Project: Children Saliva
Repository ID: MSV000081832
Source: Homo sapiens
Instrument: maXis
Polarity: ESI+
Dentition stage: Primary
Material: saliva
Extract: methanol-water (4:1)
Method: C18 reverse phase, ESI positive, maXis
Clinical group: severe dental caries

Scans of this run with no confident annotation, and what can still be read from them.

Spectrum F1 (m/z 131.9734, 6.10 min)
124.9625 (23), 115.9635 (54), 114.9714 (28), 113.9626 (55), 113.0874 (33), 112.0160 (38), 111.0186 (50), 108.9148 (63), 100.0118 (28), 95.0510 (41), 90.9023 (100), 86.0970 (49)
Precursor loses H2O to 113.9626. No formula scored well. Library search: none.

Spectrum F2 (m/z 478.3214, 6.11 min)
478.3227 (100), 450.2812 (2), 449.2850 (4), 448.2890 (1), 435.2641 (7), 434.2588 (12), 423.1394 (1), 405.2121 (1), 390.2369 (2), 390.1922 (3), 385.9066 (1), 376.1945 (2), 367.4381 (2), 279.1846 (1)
[M+H]+ of C33H39N3; best candidate, uncertain: CCN=C1C=CC(=C(c2ccc(N(CC)CC)cc2)c2ccc(N(CC)CC)cc2)c2ccccc21. (p = 0.51).
Peaks: 279.1846 C19H23N2+ (C14H17N lost) | 376.1945 C27H24N2+• | 434.2588 C30H32N3+ (C3H8 lost) | 435.2641 C30H33N3+• | 448.2890 C32H36N2+• | 449.2850 C31H35N3+• | 478.3227 C33H40N3+ (precursor)
Possible structures (probability): CCN=C1C=CC(=C(c2ccc(N(CC)CC)cc2)c2ccc(N(CC)CC)cc2)c2ccccc21 as [M+H]+ 51% | cascade blue, CCNc1cc(C(=C2C=CC(=[N+](CC)CC)C=C2)c2ccc(N(CC)CC)cc2)cc2ccccc12 as [M]+ 5% | other 44%

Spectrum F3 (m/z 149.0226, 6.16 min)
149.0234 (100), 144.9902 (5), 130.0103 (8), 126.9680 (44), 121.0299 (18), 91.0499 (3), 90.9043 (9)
Ion formula probably C8H5O3+. This scan alone may not settle the call.

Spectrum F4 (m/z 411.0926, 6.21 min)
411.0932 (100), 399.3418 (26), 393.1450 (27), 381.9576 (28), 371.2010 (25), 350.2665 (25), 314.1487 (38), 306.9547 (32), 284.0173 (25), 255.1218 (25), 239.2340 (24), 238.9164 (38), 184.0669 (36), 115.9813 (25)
Ion formula probably C20H15F3N2NaO3+. Another ion of the same compound would help confirm this. Some main peaks are unassigned, so the spectrum may be mixed.

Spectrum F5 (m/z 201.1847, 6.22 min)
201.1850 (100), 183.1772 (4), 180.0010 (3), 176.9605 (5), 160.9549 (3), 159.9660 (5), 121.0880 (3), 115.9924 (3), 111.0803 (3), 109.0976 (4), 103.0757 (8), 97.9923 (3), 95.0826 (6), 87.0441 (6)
Ion formula probably C12H25O2+.

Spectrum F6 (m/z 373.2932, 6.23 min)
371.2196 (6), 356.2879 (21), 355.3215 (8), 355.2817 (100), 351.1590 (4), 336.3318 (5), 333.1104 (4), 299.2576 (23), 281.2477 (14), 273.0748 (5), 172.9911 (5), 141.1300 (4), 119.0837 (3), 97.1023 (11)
C21H41O5+; most likely C21H40O5 as [M+H]+. No structure assigned. This scan alone may not settle the call. (p = 0.89).
Peaks: 281.2477 C18H33O2+ (C3H8O3 lost) | 299.2576 C18H35O3+ (C3H6O2 lost) | 355.2817 C21H39O4+ (H2O lost)

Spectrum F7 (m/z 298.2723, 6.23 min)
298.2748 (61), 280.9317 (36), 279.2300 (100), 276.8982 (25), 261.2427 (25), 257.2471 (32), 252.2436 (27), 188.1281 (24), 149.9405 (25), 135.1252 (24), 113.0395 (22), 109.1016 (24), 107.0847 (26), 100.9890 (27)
Ion formula probably C18H36NO2+. This scan alone may not settle the call. Some main peaks are unassigned, so the spectrum may be mixed.

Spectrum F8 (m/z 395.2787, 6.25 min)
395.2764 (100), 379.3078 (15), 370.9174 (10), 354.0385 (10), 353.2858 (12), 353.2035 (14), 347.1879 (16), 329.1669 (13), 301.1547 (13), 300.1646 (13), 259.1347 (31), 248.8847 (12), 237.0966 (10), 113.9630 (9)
Ion formula probably C21H40NaO5+. Another ion of the same compound would help confirm this. Some main peaks are unassigned, so the spectrum may be mixed.

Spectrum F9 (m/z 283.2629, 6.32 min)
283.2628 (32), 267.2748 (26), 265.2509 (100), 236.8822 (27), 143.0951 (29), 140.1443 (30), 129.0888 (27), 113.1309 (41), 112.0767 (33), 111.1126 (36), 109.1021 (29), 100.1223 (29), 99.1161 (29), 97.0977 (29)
Composition C18H35O2+; not identified further. Some main peaks are unassigned, so the spectrum may be mixed.

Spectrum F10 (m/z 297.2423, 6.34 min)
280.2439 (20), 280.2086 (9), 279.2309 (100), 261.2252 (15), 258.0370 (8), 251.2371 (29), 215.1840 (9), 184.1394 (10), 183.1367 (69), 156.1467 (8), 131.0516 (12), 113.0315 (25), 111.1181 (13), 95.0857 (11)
C18H33O3+; most likely C18H32O3 as [M+H]+. No structure assigned. (p = 0.76).
Peaks: 95.0857 C7H11+ | 183.1367 C11H19O2+ (C7H14O lost) | 251.2371 C17H31O+ (CH2O2 lost) | 279.2309 C18H31O2+ (H2O lost)

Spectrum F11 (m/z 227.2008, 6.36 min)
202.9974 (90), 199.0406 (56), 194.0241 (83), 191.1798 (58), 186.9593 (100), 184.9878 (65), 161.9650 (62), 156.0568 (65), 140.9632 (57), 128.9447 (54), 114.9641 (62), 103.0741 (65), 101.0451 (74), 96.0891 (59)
Ion formula probably C14H27O2+. Some main peaks are unassigned, so the spectrum may be mixed.

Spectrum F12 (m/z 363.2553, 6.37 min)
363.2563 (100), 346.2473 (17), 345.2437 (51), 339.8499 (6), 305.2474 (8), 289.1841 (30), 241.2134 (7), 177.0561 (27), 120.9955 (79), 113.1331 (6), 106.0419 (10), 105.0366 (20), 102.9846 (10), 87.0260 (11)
C19H39O4S+; most likely C19H38O4S as [M+H]+. No structure assigned. (p = 0.81).
Peaks: 87.0260 C4H7S+ | 102.9846 C3H3O2S+ | 105.0366 C4H9OS+ | 113.1331 C8H17+ | 120.9955 C3H5O3S+ | 289.1841 C15H29O3S+ (C4H10O lost) | 345.2437 C19H37O3S+ (H2O lost) | 363.2563 C19H39O4S+ (precursor)

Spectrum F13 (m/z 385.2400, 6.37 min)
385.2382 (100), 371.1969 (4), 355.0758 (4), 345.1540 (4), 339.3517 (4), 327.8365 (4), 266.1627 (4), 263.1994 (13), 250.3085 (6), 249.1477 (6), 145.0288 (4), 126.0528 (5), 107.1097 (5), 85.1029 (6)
Ion formula probably C24H33O4+. This scan alone may not settle the call.

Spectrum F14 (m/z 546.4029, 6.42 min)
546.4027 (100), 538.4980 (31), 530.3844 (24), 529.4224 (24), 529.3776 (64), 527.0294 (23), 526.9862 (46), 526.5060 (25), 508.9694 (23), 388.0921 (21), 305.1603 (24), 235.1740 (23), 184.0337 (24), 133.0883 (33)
Ion formula probably C29H56NO8+. This scan alone may not settle the call. Some main peaks are unassigned, so the spectrum may be mixed.

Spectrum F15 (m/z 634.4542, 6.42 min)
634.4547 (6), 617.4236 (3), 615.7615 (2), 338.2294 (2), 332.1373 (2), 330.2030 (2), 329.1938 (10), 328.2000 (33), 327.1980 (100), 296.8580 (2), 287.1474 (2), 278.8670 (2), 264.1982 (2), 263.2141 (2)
Ion formula probably C33H64NO10+. This scan alone may not settle the call. (p = 0.77).
Peaks: 327.1980 C24H25N+• | 329.1938 C17H29O6+ | 634.4547 C33H64NO10+ (precursor)
